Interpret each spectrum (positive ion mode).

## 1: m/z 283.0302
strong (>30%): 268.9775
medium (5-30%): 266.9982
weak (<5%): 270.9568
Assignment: Reads as inorganic or metal-containing ion. RT = 16.1 min

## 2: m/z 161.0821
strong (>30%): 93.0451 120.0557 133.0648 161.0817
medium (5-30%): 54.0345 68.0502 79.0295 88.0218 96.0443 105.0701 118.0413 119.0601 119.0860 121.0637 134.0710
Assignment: The ion is C8H9N4+. RT = 16.1 min.
Assigned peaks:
- 54.0345 C3H4N+ loss of C5H5N3
- 68.0502 C4H6N+ loss of C4H3N3
- 79.0295 C4H3N2+ loss of C4H6N2
- 93.0451 C5H5N2+ loss of C3H4N2
- 119.0601 C7H7N2+ loss of CH2N2
- 120.0557 C6H6N3+ loss of C2H3N
- 121.0637 C6H7N3+•
- 161.0817 C8H9N4+ precursor

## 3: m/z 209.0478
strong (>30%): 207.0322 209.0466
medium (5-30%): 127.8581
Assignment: Reads as siloxane background ion. This scan alone may not settle the call. RT = 16.2 min

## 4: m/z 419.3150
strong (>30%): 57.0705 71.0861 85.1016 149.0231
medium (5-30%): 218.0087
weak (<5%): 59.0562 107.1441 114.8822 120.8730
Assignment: Small ions: 149.0231 C8H5O3+, 85.1016 C6H13+, 71.0861 C5H11+. Commonly read as 149.0231 (phthalate), though other structures fit. RT = 16.2 min

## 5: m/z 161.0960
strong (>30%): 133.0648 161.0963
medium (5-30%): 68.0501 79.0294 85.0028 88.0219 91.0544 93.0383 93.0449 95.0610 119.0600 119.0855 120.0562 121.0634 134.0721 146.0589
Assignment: Ion formula probably C11H13O+. RT = 16.5 min.
Assigned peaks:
- 91.0544 C7H7+ loss of C4H6O
- 119.0855 C9H11+ loss of C2H2O
- 120.0562 C8H8O+•
- 133.0648 C9H9O+ loss of C2H4
- 161.0963 C11H13O+ precursor

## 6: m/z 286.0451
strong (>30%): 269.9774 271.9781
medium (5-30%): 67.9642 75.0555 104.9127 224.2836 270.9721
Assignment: Reads as inorganic or metal-containing ion. This scan alone may not settle the call. RT = 16.5 min

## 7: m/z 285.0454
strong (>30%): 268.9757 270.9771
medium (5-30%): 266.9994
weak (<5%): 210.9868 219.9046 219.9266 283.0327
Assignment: Reads as inorganic or metal-containing ion. RT = 16.7 min

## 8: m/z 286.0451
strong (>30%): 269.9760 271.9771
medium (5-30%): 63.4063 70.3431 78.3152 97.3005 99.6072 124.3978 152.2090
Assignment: Reads as inorganic or metal-containing ion. This scan alone may not settle the call. RT = 16.8 min

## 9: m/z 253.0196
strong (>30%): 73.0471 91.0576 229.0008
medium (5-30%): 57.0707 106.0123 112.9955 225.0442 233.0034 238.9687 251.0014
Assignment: Probably not a sample metabolite as such: iron adduct ion, FeC7H17O4S+. RT = 16.8 min

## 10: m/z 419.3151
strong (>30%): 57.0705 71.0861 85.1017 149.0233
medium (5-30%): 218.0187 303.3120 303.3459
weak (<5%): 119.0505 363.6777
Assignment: Small ions: 85.1017 C6H13+, 71.0861 C5H11+. RT = 16.9 min

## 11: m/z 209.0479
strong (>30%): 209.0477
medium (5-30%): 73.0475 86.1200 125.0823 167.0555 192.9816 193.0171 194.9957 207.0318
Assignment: Reads as siloxane background ion. RT = 17.0 min

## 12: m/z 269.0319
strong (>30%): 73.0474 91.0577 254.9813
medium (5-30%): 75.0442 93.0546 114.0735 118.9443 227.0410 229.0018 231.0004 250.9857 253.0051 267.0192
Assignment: Small ions: 93.0546 C3H9O3+, 75.0442 C3H7O2+. RT = 17.0 min

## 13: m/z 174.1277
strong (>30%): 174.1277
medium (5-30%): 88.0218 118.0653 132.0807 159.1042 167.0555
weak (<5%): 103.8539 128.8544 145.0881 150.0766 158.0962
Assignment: Likely 2,2,4-Trimethyl-1,2-dihydroquinoline, CC1=CC(C)(C)Nc2ccccc21 (C12H15N, [M+H]+). RT = 17.0 min.
Candidates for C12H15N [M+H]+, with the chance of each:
- 2,2,4-Trimethyl-1,2-dihydroquinoline, CC1=CC(C)(C)Nc2ccccc21, p=0.83
- something else, p=0.17
Assigned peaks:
- 118.0653 C8H8N+ loss of C4H8
- 132.0807 C9H10N+ loss of C3H6
- 145.0881 C10H11N+•
- 158.0962 C11H12N+ loss of CH4
- 159.1042 C11H13N+•
- 174.1277 C12H16N+ precursor

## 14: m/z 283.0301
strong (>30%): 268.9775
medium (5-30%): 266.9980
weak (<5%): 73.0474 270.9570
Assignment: Reads as inorganic or metal-containing ion. RT = 17.1 min

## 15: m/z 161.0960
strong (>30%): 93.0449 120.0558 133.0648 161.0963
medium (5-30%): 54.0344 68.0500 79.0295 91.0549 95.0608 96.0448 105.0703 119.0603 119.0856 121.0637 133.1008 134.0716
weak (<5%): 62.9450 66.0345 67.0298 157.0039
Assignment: Ion formula probably C11H13O+. RT = 17.1 min

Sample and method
Species: Escherichia coli
Mass spectrometer: Q Exactive HF
Preparation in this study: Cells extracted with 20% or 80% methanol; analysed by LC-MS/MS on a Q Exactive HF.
Extract: 20% methanol
Strain: BW25113
Genotype: cutA knockout
Project: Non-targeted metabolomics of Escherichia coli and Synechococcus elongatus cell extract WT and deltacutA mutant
